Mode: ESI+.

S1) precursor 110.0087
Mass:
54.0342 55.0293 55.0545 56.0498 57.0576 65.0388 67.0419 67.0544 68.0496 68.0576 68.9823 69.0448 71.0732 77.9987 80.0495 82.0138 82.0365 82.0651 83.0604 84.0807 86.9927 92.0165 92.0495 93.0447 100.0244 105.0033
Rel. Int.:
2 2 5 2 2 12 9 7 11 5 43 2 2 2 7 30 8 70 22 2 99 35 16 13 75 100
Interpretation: Probably not a sample metabolite as such: magnesium adduct ion, MgC3H4NO2+. RT 0.6 min.

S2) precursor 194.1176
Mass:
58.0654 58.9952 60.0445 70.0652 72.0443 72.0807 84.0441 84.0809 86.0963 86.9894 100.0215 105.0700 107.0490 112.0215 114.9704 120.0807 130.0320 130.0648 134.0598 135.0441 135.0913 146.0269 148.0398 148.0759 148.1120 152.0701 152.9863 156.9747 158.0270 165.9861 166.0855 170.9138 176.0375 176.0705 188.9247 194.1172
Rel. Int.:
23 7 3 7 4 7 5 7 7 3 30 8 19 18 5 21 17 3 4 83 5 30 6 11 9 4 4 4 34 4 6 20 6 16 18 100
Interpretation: Ion C11H16NO2+, likely [M+H]+ of C11H15NO2; structure open. RT 0.6 min.

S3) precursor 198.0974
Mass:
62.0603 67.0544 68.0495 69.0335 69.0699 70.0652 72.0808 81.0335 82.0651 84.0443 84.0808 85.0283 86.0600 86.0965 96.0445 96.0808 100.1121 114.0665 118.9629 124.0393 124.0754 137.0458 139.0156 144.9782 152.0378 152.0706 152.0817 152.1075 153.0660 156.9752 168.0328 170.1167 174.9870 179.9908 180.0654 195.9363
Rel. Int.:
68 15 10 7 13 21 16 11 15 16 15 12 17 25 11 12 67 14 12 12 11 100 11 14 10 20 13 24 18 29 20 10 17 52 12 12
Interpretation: Ion formula probably C6H16NO6+. Another ion of the same compound would help confirm this. RT 0.6 min.

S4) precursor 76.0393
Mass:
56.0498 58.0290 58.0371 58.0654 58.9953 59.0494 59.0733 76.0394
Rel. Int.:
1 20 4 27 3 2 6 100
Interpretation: Ion C2H6NO2+, likely [M+H]+ of C2H5NO2; structure open. RT 0.6 min.

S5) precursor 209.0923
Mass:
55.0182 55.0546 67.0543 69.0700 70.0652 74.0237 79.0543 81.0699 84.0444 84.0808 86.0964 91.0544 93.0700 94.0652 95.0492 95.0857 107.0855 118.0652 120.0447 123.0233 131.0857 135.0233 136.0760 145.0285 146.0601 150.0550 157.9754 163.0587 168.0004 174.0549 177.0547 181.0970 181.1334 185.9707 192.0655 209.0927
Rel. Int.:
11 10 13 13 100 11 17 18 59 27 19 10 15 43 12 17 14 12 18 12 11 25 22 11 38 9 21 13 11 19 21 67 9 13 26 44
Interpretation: Ion formula probably C10H13N2O3+. RT 0.6 min.
Structure candidates for C10H12N2O3 [M+H]+, most likely first: Kynurenine, Nc1ccccc1C(=O)CC(N)C(=O)O: 0.11 | other: 0.89
Peak formulas, by exact mass: 209.0927 = C10H13N2O3+ precursor | 192.0655 = C10H10NO3+ (loss of NH3) | 181.0970 = C9H13N2O2+ (loss of CO) | 174.0549 = C10H8NO2+ (loss of H2O + NH3) | 150.0550 = C8H8NO2+ (loss of C2H5NO) | 146.0601 = C9H8NO+ (loss of CH5NO2) | 145.0285 = C9H5O2+ (loss of CH8N2O) | 136.0760 = C8H10NO+ (loss of C2H3NO2) | 120.0447 = C7H6NO+ (loss of C3H7NO2) | 118.0652 = C8H8N+ (loss of C2H5NO3) | 107.0855 = C8H11+ | 95.0857 = C7H11+ | 95.0492 = C6H7O+ | 94.0652 = C6H8N+ | 93.0700 = C7H9+ | 91.0544 = C7H7+ | 84.0808 = C5H10N+ | 84.0444 = C4H6NO+ | 81.0699 = C6H9+ | 79.0543 = C6H7+ | 74.0237 = C2H4NO2+ | 70.0652 = C4H8N+ | 69.0700 = C5H9+ | 67.0543 = C5H7+ | 55.0546 = C4H7+ | 55.0182 = C3H3O+

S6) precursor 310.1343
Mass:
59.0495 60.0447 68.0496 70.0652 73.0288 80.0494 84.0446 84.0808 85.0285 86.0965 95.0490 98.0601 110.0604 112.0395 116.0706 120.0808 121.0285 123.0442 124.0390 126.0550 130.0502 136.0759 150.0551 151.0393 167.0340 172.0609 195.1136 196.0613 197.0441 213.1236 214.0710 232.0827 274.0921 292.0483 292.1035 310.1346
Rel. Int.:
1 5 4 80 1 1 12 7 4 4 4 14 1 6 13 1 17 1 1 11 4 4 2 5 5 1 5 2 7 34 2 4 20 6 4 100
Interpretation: Fragments with one fitting formula: 98.0601 C5H8NO+, 86.0965 C5H12N+, 84.0808 C5H10N+, 84.0446 C4H6NO+, 70.0652 C4H8N+, 60.0447 C2H6NO+. Often a marker: 70.0652 (proline immonium); isomers are possible. RT 0.6 min.

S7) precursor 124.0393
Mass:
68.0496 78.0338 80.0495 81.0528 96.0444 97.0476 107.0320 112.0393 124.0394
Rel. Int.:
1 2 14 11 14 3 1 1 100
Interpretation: [M+H]+ of C6H5NO2; a weak lead is nicotinic acid, O=C(O)c1cccnc1 or something close to it. Class: Pyridines and derivatives. RT 0.6 min.
Structure candidates for C6H5NO2 [M+H]+, most likely first: nicotinic acid, O=C(O)c1cccnc1: 0.43 | other: 0.57
Peak formulas, by exact mass: 124.0394 = C6H6NO2+ precursor | 96.0444 = C5H6NO+ (loss of CO) | 80.0495 = C5H6N+ (loss of CO2) | 78.0338 = C5H4N+ (loss of CH2O2) | 68.0496 = C4H6N+ (loss of C2O2)

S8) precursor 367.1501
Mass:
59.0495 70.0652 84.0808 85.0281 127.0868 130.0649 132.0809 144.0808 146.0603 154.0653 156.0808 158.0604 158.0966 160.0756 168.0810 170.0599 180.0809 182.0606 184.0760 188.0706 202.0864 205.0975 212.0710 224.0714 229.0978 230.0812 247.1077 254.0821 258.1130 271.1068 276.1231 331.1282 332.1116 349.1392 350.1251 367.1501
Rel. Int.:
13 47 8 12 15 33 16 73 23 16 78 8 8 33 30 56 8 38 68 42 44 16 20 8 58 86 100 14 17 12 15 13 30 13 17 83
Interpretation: Possibly a dimer of the ion at 184.0760. Precursor loses H2O to 349.1392, 2 H2O to 331.1282, C6H10O5 to 205.0975. Tentative formulas, best first: C17H23N2O7+ 0.88. If right, neutral C17H22N2O7, [M+H]+. Under C17H23N2O7+: assigned ions: 349.1392 C17H21N2O6+, 331.1282 C17H19N2O5+, 276.1231 C15H18NO4+, 271.1068 C15H15N2O3+, 258.1130 C15H16NO3+, 254.0821 C15H12NO3+, 247.1077 C13H15N2O3+, 230.0812 C13H12NO3+, 229.0978 C13H13N2O2+, 224.0714 C14H10NO2+, 205.0975 C11H13N2O2+, 202.0864 C12H12NO2+, 188.0706 C11H10NO2+, 184.0760 C12H10NO+, 182.0606 C12H8NO+, 180.0809 C13H10N+, 170.0599 C11H8NO+, 168.0810 C12H10N+, 160.0756 C10H10NO+, 158.0966 C11H12N+, 158.0604 C10H8NO+, 156.0808 C11H10N+, 154.0653 C11H8N+, 146.0603 C9H8NO+, 144.0808 C10H10N+, 132.0809 C9H10N+, 130.0649 C9H8N+, 127.0868 C6H11N2O+, 85.0281 C4H5O2+, 84.0808 C5H10N+, 70.0652 C4H8N+, 59.0495 C3H7O+. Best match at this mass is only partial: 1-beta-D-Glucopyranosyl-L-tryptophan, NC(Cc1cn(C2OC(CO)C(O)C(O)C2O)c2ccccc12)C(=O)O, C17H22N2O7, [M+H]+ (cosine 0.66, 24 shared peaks). RT 0.6 min.

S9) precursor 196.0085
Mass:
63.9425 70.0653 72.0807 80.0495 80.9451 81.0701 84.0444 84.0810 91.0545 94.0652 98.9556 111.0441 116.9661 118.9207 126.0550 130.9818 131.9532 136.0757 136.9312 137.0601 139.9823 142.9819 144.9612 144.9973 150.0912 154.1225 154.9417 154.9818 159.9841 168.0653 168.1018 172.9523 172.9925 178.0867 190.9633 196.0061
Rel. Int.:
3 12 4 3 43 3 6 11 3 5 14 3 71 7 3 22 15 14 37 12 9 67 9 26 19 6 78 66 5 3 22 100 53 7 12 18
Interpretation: Likely inorganic or metal-containing ion. RT 0.7 min.

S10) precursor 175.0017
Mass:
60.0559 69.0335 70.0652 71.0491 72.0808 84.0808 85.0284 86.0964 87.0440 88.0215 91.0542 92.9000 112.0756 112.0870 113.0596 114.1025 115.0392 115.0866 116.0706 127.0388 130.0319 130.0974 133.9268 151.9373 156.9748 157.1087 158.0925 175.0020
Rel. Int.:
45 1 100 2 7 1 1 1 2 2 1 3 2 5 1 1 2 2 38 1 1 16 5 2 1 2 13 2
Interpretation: Unassigned. RT 0.7 min.

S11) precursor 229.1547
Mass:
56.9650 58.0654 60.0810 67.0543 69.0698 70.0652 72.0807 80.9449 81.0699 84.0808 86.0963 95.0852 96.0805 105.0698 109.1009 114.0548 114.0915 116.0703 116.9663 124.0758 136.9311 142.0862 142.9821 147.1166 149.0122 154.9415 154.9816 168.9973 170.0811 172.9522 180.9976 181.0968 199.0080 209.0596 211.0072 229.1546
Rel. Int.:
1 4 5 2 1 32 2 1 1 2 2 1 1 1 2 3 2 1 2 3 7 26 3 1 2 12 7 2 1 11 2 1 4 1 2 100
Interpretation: Ion formula probably C11H21N2O3+. Class: Carboxylic acids and derivatives. RT 0.7 min.
Structure candidates for C11H20N2O3 [M]+, most likely first: Tmap, CC(C(=O)N1CCCC1C(=O)[O-])[N+](C)(C)C: 0.24 | other: 0.76
Peak formulas, by exact mass: 229.1546 = C11H21N2O3+ precursor | 142.0862 = C7H12NO2+ (loss of C4H9NO) | 124.0758 = C7H10NO+ | 116.0703 = C5H10NO2+ | 114.0915 = C6H12NO+ | 114.0548 = C5H8NO2+ | 109.1009 = C8H13+ | 86.0963 = C5H12N+ | 84.0808 = C5H10N+ | 81.0699 = C6H9+ | 72.0807 = C4H10N+ | 70.0652 = C4H8N+ | 67.0543 = C5H7+ | 60.0810 = C3H10N+ | 58.0654 = C3H8N+

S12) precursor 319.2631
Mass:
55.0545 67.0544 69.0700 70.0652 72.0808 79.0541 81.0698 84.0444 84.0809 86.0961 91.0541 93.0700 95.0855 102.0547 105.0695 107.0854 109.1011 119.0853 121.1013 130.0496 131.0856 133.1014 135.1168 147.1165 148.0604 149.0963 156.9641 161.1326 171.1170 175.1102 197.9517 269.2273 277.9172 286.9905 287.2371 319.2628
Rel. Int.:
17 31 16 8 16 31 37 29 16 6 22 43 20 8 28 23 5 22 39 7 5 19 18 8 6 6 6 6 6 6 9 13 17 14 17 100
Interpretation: Precursor loses CH4O to 287.2371. Fragments with one fitting formula: 161.1326 C12H17+, 149.0963 C10H13O+, 147.1165 C11H15+, 135.1168 C10H15+, 133.1014 C10H13+, 131.0856 C10H11+, 121.1013 C9H13+, 119.0853 C9H11+, 109.1011 C8H13+, 107.0854 C8H11+, 105.0695 C8H9+, 102.0547 C4H8NO2+, 95.0855 C7H11+, 93.0700 C7H9+, 91.0541 C7H7+, 86.0961 C5H12N+, 84.0809 C5H10N+, 84.0444 C4H6NO+, 81.0698 C6H9+, 79.0541 C6H7+, 72.0808 C4H10N+, 70.0652 C4H8N+, 69.0700 C5H9+, 67.0544 C5H7+, 55.0545 C4H7+. Often a marker: 91.0541 (benzyl or tropylium), 84.0809 (lysine or pipecolate immonium), 84.0444 (glutamate or glutamine fragment); isomers are possible. RT 0.7 min.

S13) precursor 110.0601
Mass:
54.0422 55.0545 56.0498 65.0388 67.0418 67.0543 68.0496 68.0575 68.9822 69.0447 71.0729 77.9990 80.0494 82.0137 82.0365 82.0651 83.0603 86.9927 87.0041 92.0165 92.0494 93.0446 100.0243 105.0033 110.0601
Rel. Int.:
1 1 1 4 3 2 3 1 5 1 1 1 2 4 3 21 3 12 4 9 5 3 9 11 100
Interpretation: The ion is C6H8NO+. This scan alone may not settle the call. RT 0.7 min.

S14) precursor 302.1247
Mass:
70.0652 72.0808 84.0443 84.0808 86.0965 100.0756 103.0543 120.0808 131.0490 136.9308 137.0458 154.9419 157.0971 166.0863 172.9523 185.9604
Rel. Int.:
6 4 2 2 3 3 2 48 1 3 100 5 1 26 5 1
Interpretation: Tentative formulas, best first: C14H16N5O3+ 0.89. If right, neutral C14H15N5O3, [M+H]+. Under C14H16N5O3+: fragments: 166.0863 C9H12NO2+, 137.0458 C5H5N4O+, 120.0808 C8H10N+, 70.0652 C4H8N+. RT 0.7 min.

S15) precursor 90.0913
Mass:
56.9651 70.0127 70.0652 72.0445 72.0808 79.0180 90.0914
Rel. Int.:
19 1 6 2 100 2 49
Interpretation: [M+H]+ of C4H11NO; a weak lead is Dimethylethanolamine, CN(C)CCO or something close to it. Class: Organonitrogen compounds. RT 0.7 min.
Structure candidates for C4H11NO [M+H]+, most likely first: Dimethylethanolamine, CN(C)CCO: 0.49 | other: 0.51
Peak formulas, by exact mass: 90.0914 = C4H12NO+ precursor | 72.0808 = C4H10N+ (loss of H2O)

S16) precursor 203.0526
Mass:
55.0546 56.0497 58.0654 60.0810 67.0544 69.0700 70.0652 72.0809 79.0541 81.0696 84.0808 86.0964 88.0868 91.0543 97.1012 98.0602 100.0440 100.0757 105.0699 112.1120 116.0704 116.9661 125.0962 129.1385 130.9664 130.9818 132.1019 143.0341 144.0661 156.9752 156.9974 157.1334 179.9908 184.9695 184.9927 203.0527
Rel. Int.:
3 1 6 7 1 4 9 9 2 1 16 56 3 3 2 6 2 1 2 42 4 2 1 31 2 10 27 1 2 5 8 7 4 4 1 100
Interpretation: Fragments with one fitting formula: 98.0602 C5H8NO+. RT 0.7 min.

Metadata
Organism or sample type: Mus musculus
Instrument: Q Exactive
Study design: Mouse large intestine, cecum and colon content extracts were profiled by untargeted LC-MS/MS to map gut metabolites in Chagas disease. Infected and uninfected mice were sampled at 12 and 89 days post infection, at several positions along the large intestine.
Sample metadata: time: 12 days post infection; health: healthy; setting: 2.5 cm from anus; treatment: uninfected control; method: reverse phase C8, positive ESI, Q Exactive Plus, ddMS2; material: large intestine tissue
Project: Mice GIMap Large-Intestine Positive
